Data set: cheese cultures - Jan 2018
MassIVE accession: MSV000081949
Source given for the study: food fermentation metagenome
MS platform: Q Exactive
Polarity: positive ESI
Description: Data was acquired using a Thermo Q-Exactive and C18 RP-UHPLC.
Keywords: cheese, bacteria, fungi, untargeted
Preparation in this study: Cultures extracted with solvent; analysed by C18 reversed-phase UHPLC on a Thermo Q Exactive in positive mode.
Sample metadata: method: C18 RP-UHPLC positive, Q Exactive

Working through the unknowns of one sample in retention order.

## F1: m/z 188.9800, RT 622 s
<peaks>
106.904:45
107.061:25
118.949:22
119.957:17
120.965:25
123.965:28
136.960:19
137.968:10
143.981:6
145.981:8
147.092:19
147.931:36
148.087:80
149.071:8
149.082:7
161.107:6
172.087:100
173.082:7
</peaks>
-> No annotation.

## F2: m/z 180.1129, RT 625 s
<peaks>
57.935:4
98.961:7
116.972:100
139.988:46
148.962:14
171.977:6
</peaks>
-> Reads as inorganic or metal-containing ion.

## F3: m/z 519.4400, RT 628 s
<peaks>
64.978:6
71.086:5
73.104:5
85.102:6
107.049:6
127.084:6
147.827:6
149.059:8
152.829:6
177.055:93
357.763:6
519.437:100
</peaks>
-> Not annotated.

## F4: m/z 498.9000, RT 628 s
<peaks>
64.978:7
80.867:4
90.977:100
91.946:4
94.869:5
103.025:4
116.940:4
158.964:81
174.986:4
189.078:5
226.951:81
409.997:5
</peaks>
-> Likely salt cluster ion: C7H3O10F6Na6+.

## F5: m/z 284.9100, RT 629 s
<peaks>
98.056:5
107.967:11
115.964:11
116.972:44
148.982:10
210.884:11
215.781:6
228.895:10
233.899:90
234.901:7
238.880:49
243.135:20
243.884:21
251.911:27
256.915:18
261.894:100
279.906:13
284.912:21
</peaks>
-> Reads as inorganic or metal-containing ion.

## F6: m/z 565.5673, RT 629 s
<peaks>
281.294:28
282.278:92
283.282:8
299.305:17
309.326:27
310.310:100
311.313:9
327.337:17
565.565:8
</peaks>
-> Peaks explained: 310.310 C20H40NO+, 309.326 C20H41N2+, 282.278 C18H36NO+, 281.294 C18H37N2+. [M+H]+ of C36H72N2O2; probably N-[2-(hexadecanoylamino)ethyl]octadecanamide, CCCCCCCCCCCCCCCCCC(=O)NCCNC(=O)CCCCCCCCCCCCCCC or a near isomer.
Structure candidates for C36H72N2O2 [M+H]+, most likely first: N-[2-(hexadecanoylamino)ethyl]octadecanamide, CCCCCCCCCCCCCCCCCC(=O)NCCNC(=O)CCCCCCCCCCCCCCC (0.73); none of these (0.27)

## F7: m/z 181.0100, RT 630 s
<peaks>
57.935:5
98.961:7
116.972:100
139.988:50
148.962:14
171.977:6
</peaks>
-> Reads as inorganic or metal-containing ion.

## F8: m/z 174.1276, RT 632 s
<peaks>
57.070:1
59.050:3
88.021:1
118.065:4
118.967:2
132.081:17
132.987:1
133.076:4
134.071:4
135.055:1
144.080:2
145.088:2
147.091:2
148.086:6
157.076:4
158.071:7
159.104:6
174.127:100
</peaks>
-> Losses from the precursor: C3H6 to 132.081, C4H8 to 118.065. Peaks explained: 144.080 C10H10N+, 132.081 C9H10N+, 118.065 C8H8N+, 57.070 C4H9+. [M+H]+ of C12H15N; best candidate, uncertain: 2,2,4-Trimethyl-1,2-dihydroquinoline, CC1=CC(C)(C)Nc2ccccc21.

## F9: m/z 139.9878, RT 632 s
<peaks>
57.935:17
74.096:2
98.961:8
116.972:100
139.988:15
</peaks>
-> Likely nickel adduct ion: NiC4H6N2+.

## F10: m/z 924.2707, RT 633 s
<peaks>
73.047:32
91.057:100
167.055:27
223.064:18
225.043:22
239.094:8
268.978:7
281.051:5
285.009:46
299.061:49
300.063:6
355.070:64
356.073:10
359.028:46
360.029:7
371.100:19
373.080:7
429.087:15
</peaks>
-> Reads as siloxane background ion.

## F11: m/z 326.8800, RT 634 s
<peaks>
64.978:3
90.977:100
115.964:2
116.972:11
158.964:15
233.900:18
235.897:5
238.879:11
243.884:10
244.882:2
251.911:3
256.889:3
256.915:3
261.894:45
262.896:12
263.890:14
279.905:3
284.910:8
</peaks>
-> Reads as inorganic or metal-containing ion.

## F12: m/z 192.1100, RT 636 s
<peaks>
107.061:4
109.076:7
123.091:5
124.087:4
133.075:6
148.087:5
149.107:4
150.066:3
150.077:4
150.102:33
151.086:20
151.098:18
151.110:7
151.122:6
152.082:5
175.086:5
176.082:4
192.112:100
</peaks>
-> Unassigned.

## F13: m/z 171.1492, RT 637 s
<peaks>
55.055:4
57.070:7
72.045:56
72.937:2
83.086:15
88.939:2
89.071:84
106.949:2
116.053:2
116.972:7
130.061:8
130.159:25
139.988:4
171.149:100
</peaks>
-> Peaks explained: 89.071 C3H9N2O+, 83.086 C6H11+, 72.045 C3H6NO+, 57.070 C4H9+. [M+H]+ of C9H18N2O; best candidate, uncertain: 3-Cyclohexyl-1,1-dimethylurea, CN(C)C(=O)NC1CCCCC1.
Structure candidates for C9H18N2O [M+H]+, most likely first: 3-Cyclohexyl-1,1-dimethylurea, CN(C)C(=O)NC1CCCCC1 (0.54); none of these (0.46)

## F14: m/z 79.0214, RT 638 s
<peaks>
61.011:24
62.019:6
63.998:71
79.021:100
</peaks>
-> Losses from the precursor: H2O to 61.011. Dimethyl sulfoxide, C[S+](C)[O-]; C2H6OS, [M+H]+. No standard was run.
Structure candidates for C2H6OS [M+H]+, most likely first: Dimethyl sulfoxide, C[S+](C)[O-] (0.90); none of these (0.10)

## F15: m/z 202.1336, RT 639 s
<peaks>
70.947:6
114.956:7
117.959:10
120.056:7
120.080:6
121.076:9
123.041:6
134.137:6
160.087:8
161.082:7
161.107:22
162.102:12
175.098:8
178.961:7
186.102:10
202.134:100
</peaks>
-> Losses from the precursor: C3H6 to 160.087. Composition C12H16N3+; not identified further. A better scan would help confirm this.

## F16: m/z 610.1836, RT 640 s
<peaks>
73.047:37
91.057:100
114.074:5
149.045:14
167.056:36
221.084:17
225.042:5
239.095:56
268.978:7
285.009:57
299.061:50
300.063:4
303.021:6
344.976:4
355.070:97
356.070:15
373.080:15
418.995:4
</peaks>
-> Reads as siloxane background ion.

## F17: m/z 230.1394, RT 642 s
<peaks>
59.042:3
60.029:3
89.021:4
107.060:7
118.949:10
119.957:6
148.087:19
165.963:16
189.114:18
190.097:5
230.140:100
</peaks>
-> Composition C12H16N5+; not identified further. A better scan would help confirm this.

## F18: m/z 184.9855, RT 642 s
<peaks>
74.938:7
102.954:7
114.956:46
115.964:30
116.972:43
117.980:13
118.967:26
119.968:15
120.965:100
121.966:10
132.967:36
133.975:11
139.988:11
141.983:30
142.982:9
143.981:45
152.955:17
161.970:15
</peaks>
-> Reads as inorganic or metal-containing ion.

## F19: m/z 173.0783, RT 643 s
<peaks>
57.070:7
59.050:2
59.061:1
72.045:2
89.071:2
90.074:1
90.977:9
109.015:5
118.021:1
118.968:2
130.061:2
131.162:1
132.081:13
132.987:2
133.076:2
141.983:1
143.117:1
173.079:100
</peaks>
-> Peaks explained: 59.050 C3H7O+, 57.070 C4H9+. Tentative composition C6H14NaO4+.

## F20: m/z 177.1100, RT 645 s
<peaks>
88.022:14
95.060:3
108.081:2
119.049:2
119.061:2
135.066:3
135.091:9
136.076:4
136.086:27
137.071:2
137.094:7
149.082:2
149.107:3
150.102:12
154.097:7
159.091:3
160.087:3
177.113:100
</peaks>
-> No annotation.

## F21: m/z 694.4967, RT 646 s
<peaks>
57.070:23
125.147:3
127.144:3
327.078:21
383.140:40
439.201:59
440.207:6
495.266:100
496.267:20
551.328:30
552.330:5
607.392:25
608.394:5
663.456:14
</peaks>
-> Losses from the precursor: CH5N to 663.456.

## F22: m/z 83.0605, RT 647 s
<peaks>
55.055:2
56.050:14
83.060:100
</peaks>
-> Losses from the precursor: HCN to 56.050. Likely formula C4H6N2 ([M+H]+, ion C4H7N2+). A better scan would help confirm this.
Structure candidates for C4H6N2 [M+H]+, most likely first: Fomepizole, Cc1cn[nH]c1 (0.34); 1-Methylimidazole, Cn1ccnc1 (0.14); 4-methylimidazole, Cc1cnc[nH]1 (0.08); none of these (0.44)

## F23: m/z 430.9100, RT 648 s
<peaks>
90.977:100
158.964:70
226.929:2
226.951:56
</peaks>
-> Reads as inorganic or metal-containing ion.

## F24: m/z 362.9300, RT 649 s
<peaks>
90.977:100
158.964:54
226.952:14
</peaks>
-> Likely salt cluster ion: C2H9O10SNa6+.

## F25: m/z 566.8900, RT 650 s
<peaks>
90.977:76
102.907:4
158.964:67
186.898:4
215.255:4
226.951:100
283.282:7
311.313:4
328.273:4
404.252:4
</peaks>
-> Reads as inorganic or metal-containing ion.
